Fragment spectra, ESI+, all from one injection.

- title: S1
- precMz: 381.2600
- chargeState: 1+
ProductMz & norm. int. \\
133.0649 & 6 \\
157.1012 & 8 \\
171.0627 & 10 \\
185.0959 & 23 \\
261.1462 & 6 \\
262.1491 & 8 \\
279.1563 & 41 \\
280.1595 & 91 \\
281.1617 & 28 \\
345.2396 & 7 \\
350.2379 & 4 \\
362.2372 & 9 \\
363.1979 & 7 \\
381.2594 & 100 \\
Tentative composition C20H38NaO5+. This ion alone may not settle the call. tR 12.0 min.

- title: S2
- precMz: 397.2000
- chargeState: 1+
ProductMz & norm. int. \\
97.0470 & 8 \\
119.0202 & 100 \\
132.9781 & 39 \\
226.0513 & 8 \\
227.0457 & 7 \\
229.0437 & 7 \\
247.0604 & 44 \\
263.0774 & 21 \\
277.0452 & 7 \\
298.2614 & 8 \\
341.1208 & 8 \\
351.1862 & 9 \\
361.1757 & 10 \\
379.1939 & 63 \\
Tentative composition C24H29O5+. Some main peaks are unassigned, so the spectrum may be mixed. tR 12.2 min.

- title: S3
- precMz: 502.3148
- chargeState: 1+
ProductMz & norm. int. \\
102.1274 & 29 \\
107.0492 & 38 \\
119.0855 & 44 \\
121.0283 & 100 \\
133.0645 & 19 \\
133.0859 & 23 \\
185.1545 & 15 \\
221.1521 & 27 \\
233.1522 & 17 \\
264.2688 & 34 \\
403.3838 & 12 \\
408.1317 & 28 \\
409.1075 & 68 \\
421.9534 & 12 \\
Tentative composition C29H44NO6+. A better scan would help confirm this. tR 12.2 min.
Fragment ions: m/z 102.1274 C6H16N+ | m/z 107.0492 C7H7O+ | m/z 119.0855 C9H11+ | m/z 121.0283 C7H5O2+ | m/z 133.0645 C9H9O+ | m/z 233.1522 C15H21O2+ | m/z 264.2688 C18H34N+

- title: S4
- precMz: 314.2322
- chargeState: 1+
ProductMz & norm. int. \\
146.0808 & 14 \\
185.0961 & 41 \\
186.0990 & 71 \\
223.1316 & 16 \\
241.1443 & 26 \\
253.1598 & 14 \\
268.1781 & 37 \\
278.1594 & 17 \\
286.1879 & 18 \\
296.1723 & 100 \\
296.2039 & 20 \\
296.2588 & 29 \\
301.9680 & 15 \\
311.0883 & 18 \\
By mass alone: 146.0808 C6H12NO3+. No confident formula. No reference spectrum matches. tR 12.2 min.

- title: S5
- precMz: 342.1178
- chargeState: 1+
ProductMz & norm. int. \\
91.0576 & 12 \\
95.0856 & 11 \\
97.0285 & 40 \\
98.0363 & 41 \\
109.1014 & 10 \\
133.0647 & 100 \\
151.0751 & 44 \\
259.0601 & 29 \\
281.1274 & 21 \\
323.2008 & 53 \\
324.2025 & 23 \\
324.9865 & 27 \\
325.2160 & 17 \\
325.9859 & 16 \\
By mass alone: 109.1014 C8H13+, 97.0285 C5H5O2+, 95.0856 C7H11+. No confident formula. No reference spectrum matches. tR 12.2 min.

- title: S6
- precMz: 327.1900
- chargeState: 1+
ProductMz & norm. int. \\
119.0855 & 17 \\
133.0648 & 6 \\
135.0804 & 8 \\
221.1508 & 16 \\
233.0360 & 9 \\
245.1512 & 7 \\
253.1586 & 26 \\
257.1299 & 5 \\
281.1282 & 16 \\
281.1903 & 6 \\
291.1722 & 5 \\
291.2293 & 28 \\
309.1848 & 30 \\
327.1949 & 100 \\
By mass alone: 135.0804 C9H11O+, 119.0855 C9H11+. No confident formula. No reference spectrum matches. tR 12.3 min.

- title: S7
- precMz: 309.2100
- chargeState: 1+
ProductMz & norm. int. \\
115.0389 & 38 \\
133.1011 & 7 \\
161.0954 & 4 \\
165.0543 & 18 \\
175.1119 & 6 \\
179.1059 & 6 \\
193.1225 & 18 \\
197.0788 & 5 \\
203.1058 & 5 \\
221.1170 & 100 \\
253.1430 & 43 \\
By mass alone: 133.1011 C10H13+. No confident formula. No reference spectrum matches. tR 12.4 min.

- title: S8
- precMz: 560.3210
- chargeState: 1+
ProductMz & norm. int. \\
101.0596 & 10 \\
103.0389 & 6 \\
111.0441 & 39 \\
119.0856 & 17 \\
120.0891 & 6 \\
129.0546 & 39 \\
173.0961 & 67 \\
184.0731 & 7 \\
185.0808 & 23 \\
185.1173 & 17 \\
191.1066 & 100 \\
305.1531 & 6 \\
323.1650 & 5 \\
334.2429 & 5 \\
Likely formula C31H42O8 ([M+NH4]+, ion C31H46NO8+). Class: Benzene and substituted derivatives. tR 12.5 min.
Fragment ions: m/z 101.0596 C5H9O2+ | m/z 103.0389 C4H7O3+ | m/z 111.0441 C6H7O2+ | m/z 119.0856 C9H11+ | m/z 129.0546 C6H9O3+ | m/z 173.0961 C12H13O+ | m/z 185.0808 C9H13O4+ | m/z 185.1173 C10H17O3+ | m/z 191.1066 C12H15O2+ | m/z 305.1531 C21H21O2+ | m/z 323.1650 C21H23O3+

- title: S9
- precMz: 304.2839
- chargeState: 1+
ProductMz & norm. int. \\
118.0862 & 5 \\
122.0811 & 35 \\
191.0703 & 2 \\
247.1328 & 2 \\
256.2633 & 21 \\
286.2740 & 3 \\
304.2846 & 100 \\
[M+H]+ of C17H37NO3; a weak lead is N,N-bis(2-hydroxyethyl)tridecan-1-amine oxide, CCCCCCCCCCCCC[N+]([O-])(CCO)CCO or something close to it. Class: Organonitrogen compounds. tR 12.6 min.
Candidates for C17H37NO3 [M+H]+, with the chance of each: N,N-bis(2-hydroxyethyl)tridecan-1-amine oxide, CCCCCCCCCCCCC[N+]([O-])(CCO)CCO 38% | other 62%
Fragment ions: m/z 118.0862 C5H12NO2+ | m/z 122.0811 C4H12NO3+ | m/z 256.2633 C16H34NO+ (loss of CH4O2) | m/z 286.2740 C17H36NO2+ (loss of H2O) | m/z 304.2846 C17H38NO3+ precursor

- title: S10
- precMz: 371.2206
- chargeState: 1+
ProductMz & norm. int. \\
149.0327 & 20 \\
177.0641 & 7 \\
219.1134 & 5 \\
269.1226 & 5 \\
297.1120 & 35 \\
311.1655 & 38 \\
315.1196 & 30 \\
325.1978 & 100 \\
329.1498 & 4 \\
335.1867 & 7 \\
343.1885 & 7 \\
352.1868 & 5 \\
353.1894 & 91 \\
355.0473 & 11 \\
Tentative composition C23H31O4+. A better scan would help confirm this. Some main peaks are unassigned, so the spectrum may be mixed. tR 12.6 min.

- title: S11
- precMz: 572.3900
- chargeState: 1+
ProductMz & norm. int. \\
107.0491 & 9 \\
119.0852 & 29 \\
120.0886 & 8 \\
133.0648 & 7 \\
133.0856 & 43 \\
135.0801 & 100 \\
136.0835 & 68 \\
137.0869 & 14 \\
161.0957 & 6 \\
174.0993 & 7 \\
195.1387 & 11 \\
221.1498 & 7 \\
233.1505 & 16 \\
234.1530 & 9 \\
By mass alone: 119.0852 C9H11+, 107.0491 C7H7O+. Ranked ion formulas (unconfirmed): C29H54N3O8+ (score 0.19, explains 88%). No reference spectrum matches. tR 12.7 min.

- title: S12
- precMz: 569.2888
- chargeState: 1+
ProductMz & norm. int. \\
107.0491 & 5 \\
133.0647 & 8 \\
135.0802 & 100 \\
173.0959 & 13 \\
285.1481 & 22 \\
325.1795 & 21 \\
[M+H]+ of C36H40O6; a weak lead is CC(C)(c1ccc(O)cc1)c1ccc(OCC(O)COc2ccc(C(C)(C)c3ccc(OCC4CO4)cc3)cc2)cc1 or something close to it. Class: Benzene and substituted derivatives. tR 12.8 min.
Candidates for C36H40O6 [M+H]+, with the chance of each: CC1(C)c2ccc(cc2)OCC(O)COc2ccc(cc2)C(C)(C)c2ccc(cc2)OCC(O)COc2ccc1cc2 30% | CC(C)(c1ccc(O)cc1)c1ccc(OCC(O)COc2ccc(C(C)(C)c3ccc(OCC4CO4)cc3)cc2)cc1 25% | other 45%
Fragment ions: m/z 107.0491 C7H7O+ | m/z 133.0647 C9H9O+ | m/z 135.0802 C9H11O+ | m/z 173.0959 C12H13O+ | m/z 285.1481 C18H21O3+ | m/z 325.1795 C21H25O3+

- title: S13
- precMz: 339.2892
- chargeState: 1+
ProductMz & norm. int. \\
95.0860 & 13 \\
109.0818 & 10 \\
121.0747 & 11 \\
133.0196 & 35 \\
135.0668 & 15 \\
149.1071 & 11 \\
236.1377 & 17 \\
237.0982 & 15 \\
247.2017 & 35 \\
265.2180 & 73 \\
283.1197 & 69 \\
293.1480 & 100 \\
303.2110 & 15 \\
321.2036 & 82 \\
The ion is C21H39O3+. A better scan would help confirm this. Some main peaks are unassigned, so the spectrum may be mixed. tR 12.9 min.

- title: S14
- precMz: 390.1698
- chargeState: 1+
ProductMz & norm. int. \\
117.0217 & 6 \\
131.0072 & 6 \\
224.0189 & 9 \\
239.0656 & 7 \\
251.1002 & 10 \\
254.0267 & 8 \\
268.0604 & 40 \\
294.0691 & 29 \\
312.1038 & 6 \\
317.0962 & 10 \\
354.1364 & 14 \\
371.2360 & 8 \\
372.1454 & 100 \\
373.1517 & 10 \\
The ion is C24H24NO4+. A better scan would help confirm this. Some main peaks are unassigned, so the spectrum may be mixed. tR 12.9 min.

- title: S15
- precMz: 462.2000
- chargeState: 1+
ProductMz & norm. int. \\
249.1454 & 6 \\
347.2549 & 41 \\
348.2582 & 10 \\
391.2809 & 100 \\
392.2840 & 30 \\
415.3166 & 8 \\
Tentative composition C26H28N3O5+. A better scan would help confirm this. tR 12.9 min.

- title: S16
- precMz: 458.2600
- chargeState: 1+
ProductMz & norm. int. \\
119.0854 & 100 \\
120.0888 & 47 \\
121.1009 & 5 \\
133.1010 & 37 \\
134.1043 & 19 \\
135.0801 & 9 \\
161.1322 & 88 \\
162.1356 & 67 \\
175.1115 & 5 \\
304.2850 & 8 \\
By mass alone: 161.1322 C12H17+, 133.1010 C10H13+, 119.0854 C9H11+. No confident formula. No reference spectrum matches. tR 13.0 min.

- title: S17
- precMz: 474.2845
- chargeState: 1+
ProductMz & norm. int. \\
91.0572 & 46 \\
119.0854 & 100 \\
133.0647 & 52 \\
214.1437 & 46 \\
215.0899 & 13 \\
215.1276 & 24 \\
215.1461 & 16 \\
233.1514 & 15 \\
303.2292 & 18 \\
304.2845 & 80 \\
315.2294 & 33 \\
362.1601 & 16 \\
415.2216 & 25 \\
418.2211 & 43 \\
Mass differences fit C4H8 to 418.2211. By mass alone: 119.0854 C9H11+. No confident formula. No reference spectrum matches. tR 13.0 min.

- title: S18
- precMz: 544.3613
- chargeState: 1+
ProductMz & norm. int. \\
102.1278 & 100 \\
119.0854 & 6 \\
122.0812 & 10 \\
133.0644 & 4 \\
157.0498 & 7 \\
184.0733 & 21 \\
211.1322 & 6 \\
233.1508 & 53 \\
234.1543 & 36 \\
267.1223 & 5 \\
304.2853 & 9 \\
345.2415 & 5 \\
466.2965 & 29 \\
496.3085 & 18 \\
By mass alone: 122.0812 C4H12NO3+, 119.0854 C9H11+, 102.1278 C6H16N+. No confident formula. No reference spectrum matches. tR 13.0 min.

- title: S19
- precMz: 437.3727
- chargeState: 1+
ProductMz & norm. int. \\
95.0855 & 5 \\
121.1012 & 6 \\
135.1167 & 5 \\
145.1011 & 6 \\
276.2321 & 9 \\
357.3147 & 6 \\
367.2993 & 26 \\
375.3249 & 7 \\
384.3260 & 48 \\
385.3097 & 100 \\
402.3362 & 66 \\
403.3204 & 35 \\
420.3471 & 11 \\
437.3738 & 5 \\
Tentative composition C26H49N2O3+. A better scan would help confirm this. Some main peaks are unassigned, so the spectrum may be mixed. tR 13.0 min.

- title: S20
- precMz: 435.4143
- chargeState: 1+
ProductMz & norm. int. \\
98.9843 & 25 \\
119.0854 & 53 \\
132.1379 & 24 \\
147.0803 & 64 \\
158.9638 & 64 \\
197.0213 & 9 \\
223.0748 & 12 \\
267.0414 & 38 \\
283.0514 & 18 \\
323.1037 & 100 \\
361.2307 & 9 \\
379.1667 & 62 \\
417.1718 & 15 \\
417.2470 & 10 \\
By mass alone: 132.1379 C7H18NO+, 119.0854 C9H11+. No confident formula. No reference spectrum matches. tR 13.2 min.

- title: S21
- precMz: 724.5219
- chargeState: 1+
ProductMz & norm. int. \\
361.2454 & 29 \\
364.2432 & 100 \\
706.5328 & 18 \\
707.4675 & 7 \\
The ion is C41H75NO7P+. A better scan would help confirm this. tR 13.3 min.

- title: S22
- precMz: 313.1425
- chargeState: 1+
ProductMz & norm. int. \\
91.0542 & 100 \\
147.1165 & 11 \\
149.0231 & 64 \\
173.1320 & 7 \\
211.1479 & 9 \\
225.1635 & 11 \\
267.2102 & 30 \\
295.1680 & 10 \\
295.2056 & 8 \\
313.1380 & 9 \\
[M+H]+ of C19H20O4; a weak lead is Benzyl butyl phthalate, CCCCOC(=O)c1ccccc1C(=O)OCc1ccccc1 or something close to it. Class: Benzene and substituted derivatives. tR 13.4 min.
Candidates for C19H20O4 [M+H]+, with the chance of each: Benzyl butyl phthalate, CCCCOC(=O)c1ccccc1C(=O)OCc1ccccc1 53% | other 47%
Fragment ions: m/z 91.0542 C7H7+ | m/z 147.1165 C11H15+ | m/z 149.0231 C8H5O3+ | m/z 173.1320 C13H17+ | m/z 211.1479 C16H19+ | m/z 225.1635 C17H21+ (loss of C2O4)

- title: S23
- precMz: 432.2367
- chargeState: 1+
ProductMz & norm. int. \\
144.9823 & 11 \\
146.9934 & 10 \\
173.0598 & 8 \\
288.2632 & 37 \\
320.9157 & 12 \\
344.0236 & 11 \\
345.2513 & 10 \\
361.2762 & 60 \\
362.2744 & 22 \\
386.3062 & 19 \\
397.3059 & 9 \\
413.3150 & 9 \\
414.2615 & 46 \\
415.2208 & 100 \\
Tentative composition C24H34NO6+. A better scan would help confirm this. Some main peaks are unassigned, so the spectrum may be mixed. tR 13.5 min.

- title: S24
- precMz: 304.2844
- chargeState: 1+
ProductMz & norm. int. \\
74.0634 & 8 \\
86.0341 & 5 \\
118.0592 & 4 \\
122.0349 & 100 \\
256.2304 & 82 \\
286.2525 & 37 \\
Tentative composition C17H38NO3+. A better scan would help confirm this. tR 13.6 min.

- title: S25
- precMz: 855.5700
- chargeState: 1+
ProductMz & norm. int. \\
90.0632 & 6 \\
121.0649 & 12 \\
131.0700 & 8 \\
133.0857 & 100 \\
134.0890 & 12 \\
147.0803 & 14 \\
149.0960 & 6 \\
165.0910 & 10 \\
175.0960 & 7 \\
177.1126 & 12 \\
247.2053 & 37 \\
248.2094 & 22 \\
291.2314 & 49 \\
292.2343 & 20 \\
By mass alone: 149.0960 C10H13O+, 121.0649 C8H9O+. No confident formula. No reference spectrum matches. tR 13.9 min.

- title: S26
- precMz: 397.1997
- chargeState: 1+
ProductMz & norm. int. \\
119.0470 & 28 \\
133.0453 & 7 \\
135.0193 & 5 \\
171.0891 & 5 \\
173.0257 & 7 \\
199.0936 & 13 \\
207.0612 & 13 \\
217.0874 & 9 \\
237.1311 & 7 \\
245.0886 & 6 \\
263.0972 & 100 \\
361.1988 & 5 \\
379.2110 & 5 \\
The ion is C24H29O5+. A better scan would help confirm this. Some main peaks are unassigned, so the spectrum may be mixed. tR 13.9 min.

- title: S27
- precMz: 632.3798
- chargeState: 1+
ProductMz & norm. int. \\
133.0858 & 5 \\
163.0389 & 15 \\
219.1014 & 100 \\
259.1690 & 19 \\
By mass alone: 133.0858 C6H13O3+. Ranked ion formulas (unconfirmed): C35H54NO9+ (score 0.28, explains 95%). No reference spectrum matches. tR 14.1 min.

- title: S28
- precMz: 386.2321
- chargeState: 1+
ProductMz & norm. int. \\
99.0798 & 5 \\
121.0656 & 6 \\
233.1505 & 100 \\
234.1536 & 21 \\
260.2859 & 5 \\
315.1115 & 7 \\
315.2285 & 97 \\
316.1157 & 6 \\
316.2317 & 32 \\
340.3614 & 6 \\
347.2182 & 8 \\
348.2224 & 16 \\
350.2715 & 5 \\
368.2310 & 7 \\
Tentative composition C23H32NO4+. A better scan would help confirm this. Some main peaks are unassigned, so the spectrum may be mixed. tR 14.2 min.

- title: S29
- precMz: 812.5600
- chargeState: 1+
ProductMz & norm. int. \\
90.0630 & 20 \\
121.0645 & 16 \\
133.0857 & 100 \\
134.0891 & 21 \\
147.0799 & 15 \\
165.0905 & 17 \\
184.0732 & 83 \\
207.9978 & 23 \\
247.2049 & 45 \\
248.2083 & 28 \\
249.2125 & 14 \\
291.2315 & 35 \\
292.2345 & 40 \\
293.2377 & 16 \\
No confident formula. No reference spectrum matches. tR 14.3 min.

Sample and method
Sample origin: Homo sapiens
Instrument: LTQ Orbitrap Velos
Preparation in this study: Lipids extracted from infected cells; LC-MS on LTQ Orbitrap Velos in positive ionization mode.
Run details: material: cells; strain: 2B4; method: lipidomics, positive ionization, LTQ Orbitrap Velos; dose: MOI 5; treatment: icSARS-CoV delta ORF6 mutant infection; time: 0 h post-infection
Title: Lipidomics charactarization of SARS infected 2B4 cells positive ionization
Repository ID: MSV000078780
